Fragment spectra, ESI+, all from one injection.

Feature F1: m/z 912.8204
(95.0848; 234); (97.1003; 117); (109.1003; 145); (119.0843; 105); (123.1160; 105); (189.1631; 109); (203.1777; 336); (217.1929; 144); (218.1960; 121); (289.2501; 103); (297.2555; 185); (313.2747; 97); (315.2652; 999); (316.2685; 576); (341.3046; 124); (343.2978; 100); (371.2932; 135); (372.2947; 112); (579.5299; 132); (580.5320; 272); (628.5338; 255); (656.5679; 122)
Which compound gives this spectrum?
Low-mass fragments fit 123.1160 C9H15+, 119.0843 C9H11+, 109.1003 C8H13+, 97.1003 C7H13+, 95.0848 C7H11+. RT = 71.2 min

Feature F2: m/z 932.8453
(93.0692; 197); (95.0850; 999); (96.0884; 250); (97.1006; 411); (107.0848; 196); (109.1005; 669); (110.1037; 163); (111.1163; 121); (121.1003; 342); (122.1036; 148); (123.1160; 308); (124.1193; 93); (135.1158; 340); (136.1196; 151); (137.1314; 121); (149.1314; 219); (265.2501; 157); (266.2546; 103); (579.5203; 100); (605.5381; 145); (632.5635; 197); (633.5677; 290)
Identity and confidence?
Low-mass fragments fit 149.1314 C11H17+, 137.1314 C10H17+, 135.1158 C10H15+, 123.1160 C9H15+, 121.1003 C9H13+, 111.1163 C8H15+, 109.1005 C8H13+, 107.0848 C8H11+, 97.1006 C7H13+, 95.0850 C7H11+, 93.0692 C7H9+. RT = 71.5 min

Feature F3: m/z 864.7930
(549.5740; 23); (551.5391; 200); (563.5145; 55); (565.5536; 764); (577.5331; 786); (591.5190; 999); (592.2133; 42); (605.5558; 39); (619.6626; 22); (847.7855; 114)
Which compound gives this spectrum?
Tentative composition C54H106NO6+. RT = 71.0 min.
Fragment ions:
m/z 591.5190 C37H69NO4+•
m/z 565.5536 C37H73O3+

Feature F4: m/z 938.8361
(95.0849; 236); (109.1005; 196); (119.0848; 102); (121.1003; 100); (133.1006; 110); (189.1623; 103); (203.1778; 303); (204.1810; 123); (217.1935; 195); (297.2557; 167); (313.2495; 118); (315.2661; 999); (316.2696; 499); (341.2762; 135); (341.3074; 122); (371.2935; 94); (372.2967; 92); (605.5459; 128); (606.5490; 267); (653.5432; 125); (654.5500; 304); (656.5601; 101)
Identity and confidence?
Low-mass fragments fit 133.1006 C10H13+, 121.1003 C9H13+, 119.0848 C9H11+, 109.1005 C8H13+, 95.0849 C7H11+. RT = 71.3 min

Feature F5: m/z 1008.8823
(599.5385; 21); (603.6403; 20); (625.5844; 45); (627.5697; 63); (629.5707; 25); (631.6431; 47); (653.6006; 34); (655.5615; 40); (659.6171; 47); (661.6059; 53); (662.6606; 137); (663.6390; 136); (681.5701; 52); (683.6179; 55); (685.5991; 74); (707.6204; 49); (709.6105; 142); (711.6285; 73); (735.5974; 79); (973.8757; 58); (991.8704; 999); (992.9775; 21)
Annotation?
Ion formula C65H118NO6+; adduct and structure open. A better scan would help confirm this. RT = 71.8 min

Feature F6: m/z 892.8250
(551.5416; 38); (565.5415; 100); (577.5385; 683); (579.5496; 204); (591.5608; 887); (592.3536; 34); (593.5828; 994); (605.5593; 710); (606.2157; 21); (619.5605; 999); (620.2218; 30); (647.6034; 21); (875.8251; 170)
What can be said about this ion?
Tentative composition C56H110NO6+. RT = 71.7 min.
Fragment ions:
m/z 619.5605 C40H75O4+
m/z 593.5828 C39H77O3+

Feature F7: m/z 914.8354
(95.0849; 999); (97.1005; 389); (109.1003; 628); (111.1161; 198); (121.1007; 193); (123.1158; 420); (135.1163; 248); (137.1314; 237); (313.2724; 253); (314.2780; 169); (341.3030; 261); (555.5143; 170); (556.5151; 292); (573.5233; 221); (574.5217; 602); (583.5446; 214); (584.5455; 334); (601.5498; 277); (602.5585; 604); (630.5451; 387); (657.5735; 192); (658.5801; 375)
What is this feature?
Low-mass fragments fit 137.1314 C10H17+, 135.1163 C10H15+, 123.1158 C9H15+, 121.1007 C9H13+, 111.1161 C8H15+, 109.1003 C8H13+, 97.1005 C7H13+, 95.0849 C7H11+. RT = 71.7 min

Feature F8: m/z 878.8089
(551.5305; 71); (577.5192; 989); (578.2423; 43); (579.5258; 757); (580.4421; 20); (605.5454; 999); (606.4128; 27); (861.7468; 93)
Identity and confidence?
Tentative composition C55H108NO6+. A better scan would help confirm this. RT = 71.6 min

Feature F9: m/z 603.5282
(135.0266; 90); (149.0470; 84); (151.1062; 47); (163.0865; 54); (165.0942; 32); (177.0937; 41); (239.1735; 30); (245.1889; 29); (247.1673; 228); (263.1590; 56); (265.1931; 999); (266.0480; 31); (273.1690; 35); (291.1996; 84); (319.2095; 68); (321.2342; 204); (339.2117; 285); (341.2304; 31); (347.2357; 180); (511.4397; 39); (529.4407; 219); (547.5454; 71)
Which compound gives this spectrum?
Ion C39H71O4+, likely [M+H-H2O]+ of C39H72O5; structure open. Likely class: Glycerolipids. A better scan would help confirm this. RT = 70.8 min.
Fragment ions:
m/z 265.1931 C20H25+
m/z 247.1673 C16H23O2+

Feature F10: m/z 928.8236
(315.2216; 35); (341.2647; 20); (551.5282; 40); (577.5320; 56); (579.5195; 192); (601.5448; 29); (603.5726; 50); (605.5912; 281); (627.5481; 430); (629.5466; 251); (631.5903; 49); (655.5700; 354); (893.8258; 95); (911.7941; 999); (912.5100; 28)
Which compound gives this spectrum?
Ion formula C59H110NO6+; adduct and structure open. A better scan would help confirm this. RT = 71.2 min

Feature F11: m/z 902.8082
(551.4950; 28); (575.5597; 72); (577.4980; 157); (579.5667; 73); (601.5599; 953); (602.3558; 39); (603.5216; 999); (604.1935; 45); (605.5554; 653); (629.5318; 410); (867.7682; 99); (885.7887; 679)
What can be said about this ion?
Ion formula C57H108NO6+; adduct and structure open. Likely class: Glycerolipids. A better scan would help confirm this. RT = 71.0 min.
Fragment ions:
m/z 885.7887 C57H105O6+ loss of NH3
m/z 629.5318 C40H71NO4+•
m/z 579.5667 C38H75O3+

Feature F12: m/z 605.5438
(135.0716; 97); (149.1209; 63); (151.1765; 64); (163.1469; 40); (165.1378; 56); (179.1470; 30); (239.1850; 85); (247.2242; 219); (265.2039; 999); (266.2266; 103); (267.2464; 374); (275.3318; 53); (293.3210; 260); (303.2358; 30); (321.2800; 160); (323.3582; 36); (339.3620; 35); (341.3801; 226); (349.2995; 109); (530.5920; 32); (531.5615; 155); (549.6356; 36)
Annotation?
Ion formula C39H73O4+; adduct and structure open. A better scan would help confirm this. RT = 71.5 min

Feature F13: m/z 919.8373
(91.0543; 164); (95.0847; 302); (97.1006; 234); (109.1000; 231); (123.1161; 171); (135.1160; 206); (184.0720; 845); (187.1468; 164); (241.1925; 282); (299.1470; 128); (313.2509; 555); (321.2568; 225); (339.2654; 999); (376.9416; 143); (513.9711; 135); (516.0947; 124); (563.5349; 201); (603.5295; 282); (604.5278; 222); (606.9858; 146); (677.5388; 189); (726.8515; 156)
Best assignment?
Low-mass fragments fit 135.1160 C10H15+, 123.1161 C9H15+, 109.1000 C8H13+, 97.1006 C7H13+, 95.0847 C7H11+, 91.0543 C7H7+. Commonly read as 91.0543 (benzyl or tropylium), though other structures fit. RT = 71.4 min

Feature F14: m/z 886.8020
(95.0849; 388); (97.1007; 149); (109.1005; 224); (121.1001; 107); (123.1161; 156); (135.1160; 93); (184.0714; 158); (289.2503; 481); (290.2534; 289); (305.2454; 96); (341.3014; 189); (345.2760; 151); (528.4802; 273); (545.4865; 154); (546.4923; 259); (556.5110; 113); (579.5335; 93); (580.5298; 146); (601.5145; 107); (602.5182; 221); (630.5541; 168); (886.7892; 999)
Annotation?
Low-mass fragments fit 135.1160 C10H15+, 123.1161 C9H15+, 121.1001 C9H13+, 109.1005 C8H13+, 97.1007 C7H13+, 95.0849 C7H11+. RT = 71.1 min

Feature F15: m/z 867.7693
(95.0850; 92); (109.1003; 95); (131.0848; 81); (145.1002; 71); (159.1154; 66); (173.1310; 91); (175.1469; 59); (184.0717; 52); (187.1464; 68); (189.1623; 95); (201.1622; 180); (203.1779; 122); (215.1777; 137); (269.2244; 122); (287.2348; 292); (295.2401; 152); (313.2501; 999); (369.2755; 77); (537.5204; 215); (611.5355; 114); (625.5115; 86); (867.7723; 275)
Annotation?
Low-mass fragments fit 173.1310 C13H17+, 159.1154 C12H15+, 145.1002 C11H13+, 131.0848 C10H11+, 109.1003 C8H13+, 95.0850 C7H11+. RT = 71.2 min

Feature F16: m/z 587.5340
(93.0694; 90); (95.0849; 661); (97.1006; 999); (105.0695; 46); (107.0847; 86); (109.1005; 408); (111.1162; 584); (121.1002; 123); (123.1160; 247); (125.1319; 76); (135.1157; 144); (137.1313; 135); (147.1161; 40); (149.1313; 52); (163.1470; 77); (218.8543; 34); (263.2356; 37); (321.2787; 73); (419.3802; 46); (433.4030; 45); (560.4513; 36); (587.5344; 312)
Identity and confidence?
Tentative composition C39H71O3+. RT = 71.4 min.
Fragment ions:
m/z 587.5344 precursor
m/z 433.4030 C29H53O2+ loss of C10H18O
m/z 163.1470 C12H19+
m/z 149.1313 C11H17+
m/z 147.1161 C11H15+
m/z 137.1313 C10H17+
m/z 135.1157 C10H15+
m/z 125.1319 C9H17+
m/z 123.1160 C9H15+
m/z 121.1002 C9H13+
m/z 111.1162 C8H15+
m/z 109.1005 C8H13+
m/z 107.0847 C8H11+
m/z 105.0695 C8H9+
m/z 97.1006 C7H13+
m/z 95.0849 C7H11+
m/z 93.0694 C7H9+

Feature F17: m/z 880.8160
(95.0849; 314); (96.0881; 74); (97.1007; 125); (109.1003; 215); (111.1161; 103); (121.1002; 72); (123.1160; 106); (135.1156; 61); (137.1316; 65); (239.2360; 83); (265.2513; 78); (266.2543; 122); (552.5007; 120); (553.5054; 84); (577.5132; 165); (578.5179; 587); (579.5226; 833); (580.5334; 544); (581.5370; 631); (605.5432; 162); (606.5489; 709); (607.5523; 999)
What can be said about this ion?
Tentative composition C55H108NO6+. What was isolated is the M+2 isotope of that ion. RT = 71.4 min

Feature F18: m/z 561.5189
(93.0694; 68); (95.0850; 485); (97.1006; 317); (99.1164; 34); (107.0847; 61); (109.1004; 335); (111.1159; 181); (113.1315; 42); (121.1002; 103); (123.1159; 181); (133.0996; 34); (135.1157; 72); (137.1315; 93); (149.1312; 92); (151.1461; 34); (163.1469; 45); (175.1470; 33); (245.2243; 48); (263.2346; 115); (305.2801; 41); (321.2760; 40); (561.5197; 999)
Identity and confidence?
Candidate ion formulas, none certain: C37H69O3+, score 0.85. Under C37H69O3+: peaks explained: 321.2760 C21H37O2+, 263.2346 C18H31O+, 245.2243 C18H29+, 175.1470 C13H19+, 163.1469 C12H19+, 149.1312 C11H17+, 137.1315 C10H17+, 135.1157 C10H15+, 133.0996 C10H13+, 123.1159 C9H15+, 121.1002 C9H13+, 113.1315 C8H17+, 111.1159 C8H15+, 109.1004 C8H13+, 107.0847 C8H11+, 99.1164 C7H15+, 97.1006 C7H13+, 95.0850 C7H11+, 93.0694 C7H9+. RT = 71.3 min

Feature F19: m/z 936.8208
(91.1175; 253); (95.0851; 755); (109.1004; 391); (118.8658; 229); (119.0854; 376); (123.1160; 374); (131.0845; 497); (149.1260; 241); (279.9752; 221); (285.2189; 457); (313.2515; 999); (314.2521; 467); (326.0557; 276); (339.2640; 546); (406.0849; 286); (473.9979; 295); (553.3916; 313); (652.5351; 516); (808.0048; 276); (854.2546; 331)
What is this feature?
Low-mass fragments fit 131.0845 C10H11+, 123.1160 C9H15+, 119.0854 C9H11+, 109.1004 C8H13+, 95.0851 C7H11+. RT = 71.0 min

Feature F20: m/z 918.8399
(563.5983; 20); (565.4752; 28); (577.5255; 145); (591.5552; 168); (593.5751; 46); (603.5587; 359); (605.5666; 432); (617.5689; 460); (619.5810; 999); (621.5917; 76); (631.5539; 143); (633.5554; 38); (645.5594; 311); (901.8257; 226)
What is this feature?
Ion formula C58H112NO6+; adduct and structure open. A better scan would help confirm this. RT = 71.8 min

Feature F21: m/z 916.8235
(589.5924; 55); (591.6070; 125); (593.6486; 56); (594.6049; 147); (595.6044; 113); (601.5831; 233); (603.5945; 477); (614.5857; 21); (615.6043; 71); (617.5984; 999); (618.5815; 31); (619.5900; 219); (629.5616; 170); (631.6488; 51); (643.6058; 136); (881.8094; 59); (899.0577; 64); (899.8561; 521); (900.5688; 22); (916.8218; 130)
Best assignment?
Tentative composition C58H110NO6+. RT = 71.1 min

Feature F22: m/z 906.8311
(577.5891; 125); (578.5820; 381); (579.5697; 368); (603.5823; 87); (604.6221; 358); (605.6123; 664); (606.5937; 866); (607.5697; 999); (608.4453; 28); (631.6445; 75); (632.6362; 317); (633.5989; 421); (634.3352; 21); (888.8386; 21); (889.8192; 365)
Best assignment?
Tentative composition C57H110NO6+. What was isolated is the M+2 isotope of that ion. RT = 71.4 min

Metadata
Sample origin: Mus musculus
Preparation in this study: Modified Folch chloroform-methanol-water extraction; lipid layer in methanol; nanoUPLC HSS T3 column, 90 min gradient; Velos Orbitrap, HCD and CID, positive mode.
Sample metadata: strain: C57BL/6J; method: LC-MS/MS lipidomics, HSS T3 column, Velos Orbitrap, positive mode; material: lung
Dataset: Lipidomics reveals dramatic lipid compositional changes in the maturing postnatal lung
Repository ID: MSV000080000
